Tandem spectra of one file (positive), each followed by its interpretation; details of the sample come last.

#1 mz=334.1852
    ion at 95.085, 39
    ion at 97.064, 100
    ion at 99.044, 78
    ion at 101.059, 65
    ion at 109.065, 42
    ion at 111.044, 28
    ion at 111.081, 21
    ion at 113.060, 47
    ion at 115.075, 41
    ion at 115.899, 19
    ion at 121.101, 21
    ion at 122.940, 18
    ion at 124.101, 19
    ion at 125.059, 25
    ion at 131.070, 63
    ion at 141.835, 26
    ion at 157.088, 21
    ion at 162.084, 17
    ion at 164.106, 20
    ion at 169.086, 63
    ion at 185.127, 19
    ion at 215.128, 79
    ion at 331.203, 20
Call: Tentative composition C15H28NO7+. The call may need more than this one scan. RT = 14.3 min.
Assigned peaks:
215.128 C11H19O4+
169.086 C9H13O3+
164.106 C10H14NO+
157.088 C11H11N+•
131.070 C6H11O3+
125.059 C7H9O2+
121.101 C9H13+
115.075 C6H11O2+
113.060 C6H9O2+
111.081 C7H11O+
111.044 C6H7O2+
109.065 C7H9O+
101.059 C5H9O2+
99.044 C5H7O2+
97.064 C6H9O+
95.085 C7H11+

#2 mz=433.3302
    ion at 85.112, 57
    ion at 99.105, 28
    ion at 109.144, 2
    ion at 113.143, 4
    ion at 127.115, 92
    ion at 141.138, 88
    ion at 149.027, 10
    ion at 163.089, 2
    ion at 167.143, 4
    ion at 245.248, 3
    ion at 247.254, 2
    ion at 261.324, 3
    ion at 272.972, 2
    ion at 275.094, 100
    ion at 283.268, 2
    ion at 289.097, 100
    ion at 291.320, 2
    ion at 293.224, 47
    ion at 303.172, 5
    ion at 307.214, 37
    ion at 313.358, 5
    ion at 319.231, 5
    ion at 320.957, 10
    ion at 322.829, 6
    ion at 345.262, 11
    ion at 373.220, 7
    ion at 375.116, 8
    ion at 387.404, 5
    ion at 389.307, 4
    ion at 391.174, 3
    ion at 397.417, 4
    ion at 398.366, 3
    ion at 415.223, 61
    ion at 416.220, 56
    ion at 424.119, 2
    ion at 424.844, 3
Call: Tentative composition C27H45O4+. A better scan would help confirm this. Much of the strong signal is not assigned to this ion. RT = 14.3 min

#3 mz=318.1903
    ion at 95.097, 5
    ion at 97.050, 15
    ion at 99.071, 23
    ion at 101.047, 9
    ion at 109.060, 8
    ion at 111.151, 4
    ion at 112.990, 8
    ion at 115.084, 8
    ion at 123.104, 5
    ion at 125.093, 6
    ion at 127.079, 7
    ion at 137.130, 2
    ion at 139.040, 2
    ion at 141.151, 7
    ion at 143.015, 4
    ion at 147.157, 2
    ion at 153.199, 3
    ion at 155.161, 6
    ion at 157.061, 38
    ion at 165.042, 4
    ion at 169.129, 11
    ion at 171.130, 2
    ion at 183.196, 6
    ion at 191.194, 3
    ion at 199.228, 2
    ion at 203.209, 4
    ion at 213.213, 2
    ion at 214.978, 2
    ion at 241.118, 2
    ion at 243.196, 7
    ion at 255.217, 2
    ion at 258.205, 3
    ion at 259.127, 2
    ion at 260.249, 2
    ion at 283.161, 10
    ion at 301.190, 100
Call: Tentative composition C15H28NO6+. A better scan would help confirm this. RT = 14.3 min.
Assigned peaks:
243.196 C14H27O3+

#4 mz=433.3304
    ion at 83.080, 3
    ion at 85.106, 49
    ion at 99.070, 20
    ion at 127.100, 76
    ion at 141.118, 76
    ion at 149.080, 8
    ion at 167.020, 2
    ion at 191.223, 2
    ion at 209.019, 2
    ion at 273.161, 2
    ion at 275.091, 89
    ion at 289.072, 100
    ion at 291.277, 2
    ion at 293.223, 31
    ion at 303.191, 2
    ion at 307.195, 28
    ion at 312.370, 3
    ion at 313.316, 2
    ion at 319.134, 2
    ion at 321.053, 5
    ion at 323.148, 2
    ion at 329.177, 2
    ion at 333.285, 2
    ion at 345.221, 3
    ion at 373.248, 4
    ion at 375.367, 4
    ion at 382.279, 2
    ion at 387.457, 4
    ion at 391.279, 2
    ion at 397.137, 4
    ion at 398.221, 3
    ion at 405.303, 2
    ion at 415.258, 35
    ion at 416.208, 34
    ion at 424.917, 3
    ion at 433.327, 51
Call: Tentative composition C27H45O4+. A better scan would help confirm this. Much of the strong signal is not assigned to this ion. RT = 14.4 min

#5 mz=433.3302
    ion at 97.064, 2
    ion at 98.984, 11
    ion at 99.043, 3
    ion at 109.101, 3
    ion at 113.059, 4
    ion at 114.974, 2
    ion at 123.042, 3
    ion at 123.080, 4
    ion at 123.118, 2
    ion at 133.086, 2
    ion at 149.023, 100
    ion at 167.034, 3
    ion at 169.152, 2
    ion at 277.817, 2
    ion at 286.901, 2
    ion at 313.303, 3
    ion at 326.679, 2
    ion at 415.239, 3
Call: Tentative composition C27H45O4+. RT = 14.3 min.
Assigned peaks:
149.023 C8H5O3+
123.080 C8H11O+

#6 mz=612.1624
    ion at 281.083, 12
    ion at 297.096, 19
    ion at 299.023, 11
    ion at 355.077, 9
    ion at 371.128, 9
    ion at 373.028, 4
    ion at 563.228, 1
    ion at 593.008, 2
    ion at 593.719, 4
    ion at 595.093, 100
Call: Likely siloxane background ion. A better scan would help confirm this. RT = 14.4 min

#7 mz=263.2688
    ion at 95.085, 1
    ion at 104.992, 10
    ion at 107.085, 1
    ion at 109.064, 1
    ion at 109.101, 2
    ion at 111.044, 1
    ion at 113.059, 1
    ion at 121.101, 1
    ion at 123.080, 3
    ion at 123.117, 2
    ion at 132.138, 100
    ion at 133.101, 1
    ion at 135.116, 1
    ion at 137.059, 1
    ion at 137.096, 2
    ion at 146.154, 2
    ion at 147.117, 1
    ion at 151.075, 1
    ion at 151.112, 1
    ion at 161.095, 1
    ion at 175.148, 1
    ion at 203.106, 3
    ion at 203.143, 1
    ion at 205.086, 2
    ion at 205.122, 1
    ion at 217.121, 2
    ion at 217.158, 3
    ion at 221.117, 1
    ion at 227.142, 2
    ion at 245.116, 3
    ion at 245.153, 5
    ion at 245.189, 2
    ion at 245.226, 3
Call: Tentative composition C14H35N2O2+. RT = 14.3 min.
Assigned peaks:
132.138 C7H18NO+

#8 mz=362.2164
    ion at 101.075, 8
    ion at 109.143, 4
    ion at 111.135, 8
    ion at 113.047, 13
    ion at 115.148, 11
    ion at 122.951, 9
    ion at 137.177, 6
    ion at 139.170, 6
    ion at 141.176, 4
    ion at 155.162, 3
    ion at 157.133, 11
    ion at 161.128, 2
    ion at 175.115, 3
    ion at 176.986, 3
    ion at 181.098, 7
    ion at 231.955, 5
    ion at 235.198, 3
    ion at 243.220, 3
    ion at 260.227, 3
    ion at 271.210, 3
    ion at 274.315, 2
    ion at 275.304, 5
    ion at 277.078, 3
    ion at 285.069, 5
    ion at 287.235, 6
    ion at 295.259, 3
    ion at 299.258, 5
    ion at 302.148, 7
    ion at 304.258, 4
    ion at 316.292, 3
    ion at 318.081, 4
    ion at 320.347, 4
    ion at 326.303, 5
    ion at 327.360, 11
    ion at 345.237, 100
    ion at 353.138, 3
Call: The ion is C17H32NO7+. A better scan would help confirm this. RT = 14.3 min

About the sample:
Acquired on: LTQ Velos ETD
Study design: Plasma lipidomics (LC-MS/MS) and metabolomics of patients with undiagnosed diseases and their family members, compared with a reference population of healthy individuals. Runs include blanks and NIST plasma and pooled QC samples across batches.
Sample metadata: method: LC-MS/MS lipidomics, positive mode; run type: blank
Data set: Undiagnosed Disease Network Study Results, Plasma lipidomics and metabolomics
